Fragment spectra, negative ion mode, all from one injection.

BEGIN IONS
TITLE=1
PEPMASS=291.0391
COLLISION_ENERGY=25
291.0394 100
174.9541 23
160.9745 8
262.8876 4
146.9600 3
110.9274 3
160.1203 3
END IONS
Likely inorganic or metal-containing ion. (p = 0.80). Retention time: 23.3 min.

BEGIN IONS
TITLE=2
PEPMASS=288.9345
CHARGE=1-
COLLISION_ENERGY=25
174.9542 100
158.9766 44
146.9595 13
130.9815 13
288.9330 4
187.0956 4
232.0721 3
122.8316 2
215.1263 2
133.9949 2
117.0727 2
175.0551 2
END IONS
Likely inorganic or metal-containing ion. (p = 0.80). Retention time: 23.2 min.

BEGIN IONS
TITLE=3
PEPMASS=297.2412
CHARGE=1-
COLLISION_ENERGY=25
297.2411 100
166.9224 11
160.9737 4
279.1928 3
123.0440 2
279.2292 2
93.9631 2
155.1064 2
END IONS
Ion formula probably C18H33O3-. This scan alone may not settle the call. Retention time: 22.6 min.

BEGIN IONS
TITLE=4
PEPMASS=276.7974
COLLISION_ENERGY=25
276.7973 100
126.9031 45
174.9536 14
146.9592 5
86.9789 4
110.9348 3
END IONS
Likely inorganic or metal-containing ion. This scan alone may not settle the call. (p = 0.78). Retention time: 23.5 min.

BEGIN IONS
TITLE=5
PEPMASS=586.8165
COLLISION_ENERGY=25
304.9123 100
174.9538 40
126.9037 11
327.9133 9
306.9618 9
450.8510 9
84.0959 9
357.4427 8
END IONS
Likely inorganic or metal-containing ion. (p = 0.65). Retention time: 22.7 min.

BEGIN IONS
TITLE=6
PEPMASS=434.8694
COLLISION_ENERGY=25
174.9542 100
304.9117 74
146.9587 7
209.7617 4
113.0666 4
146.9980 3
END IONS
Likely inorganic or metal-containing ion. (p = 0.80). Retention time: 22.6 min.

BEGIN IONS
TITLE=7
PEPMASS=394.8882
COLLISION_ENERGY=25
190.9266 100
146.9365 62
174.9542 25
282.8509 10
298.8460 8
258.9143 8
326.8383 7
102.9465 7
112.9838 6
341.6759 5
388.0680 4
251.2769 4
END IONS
Likely inorganic or metal-containing ion. (p = 0.80). Retention time: 24.0 min.

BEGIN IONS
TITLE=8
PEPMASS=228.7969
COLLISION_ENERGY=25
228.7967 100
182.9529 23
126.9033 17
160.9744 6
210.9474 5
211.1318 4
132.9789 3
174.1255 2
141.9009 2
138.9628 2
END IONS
Likely inorganic or metal-containing ion. (p = 0.80) The spectrum may be mixed. Retention time: 24.0 min.

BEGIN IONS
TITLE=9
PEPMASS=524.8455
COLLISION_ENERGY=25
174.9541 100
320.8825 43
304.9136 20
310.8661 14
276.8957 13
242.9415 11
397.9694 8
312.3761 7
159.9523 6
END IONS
Likely inorganic or metal-containing ion. (p = 0.80). Retention time: 23.9 min.

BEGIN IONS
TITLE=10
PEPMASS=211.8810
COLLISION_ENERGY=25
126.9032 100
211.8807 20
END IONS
Likely inorganic or metal-containing ion. (p = 0.65). Retention time: 22.9 min.

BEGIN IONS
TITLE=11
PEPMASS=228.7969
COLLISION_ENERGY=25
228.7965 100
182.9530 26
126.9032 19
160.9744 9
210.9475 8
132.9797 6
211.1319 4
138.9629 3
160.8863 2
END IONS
Likely inorganic or metal-containing ion. (p = 0.80) The spectrum may be mixed. Retention time: 22.7 min.

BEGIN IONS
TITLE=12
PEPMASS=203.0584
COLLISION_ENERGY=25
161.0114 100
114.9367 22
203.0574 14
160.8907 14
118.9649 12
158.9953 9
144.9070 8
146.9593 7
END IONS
Tentative formulas, best first: C8H12ClN2O2- (54% of fragment height). Precursor loses C3H6 to 161.0114. Retention time: 22.6 min.

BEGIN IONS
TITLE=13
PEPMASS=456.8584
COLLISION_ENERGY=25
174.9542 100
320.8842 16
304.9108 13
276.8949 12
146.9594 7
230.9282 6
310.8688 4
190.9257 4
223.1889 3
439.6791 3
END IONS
Likely inorganic or metal-containing ion. (p = 0.80). Retention time: 22.8 min.

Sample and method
Species: Mus musculus
MS platform: Thermo Q Exactive Plus Orbitrap
Study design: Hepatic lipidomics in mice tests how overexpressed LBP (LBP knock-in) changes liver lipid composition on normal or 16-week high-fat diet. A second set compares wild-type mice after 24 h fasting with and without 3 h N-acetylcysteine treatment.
Treatment: high-fat diet
Time: 16 weeks
Material: liver
Method: negative mode, reversed phase C18
Genotype: LBP overexpression knock-in (LBP KI/KI)
Data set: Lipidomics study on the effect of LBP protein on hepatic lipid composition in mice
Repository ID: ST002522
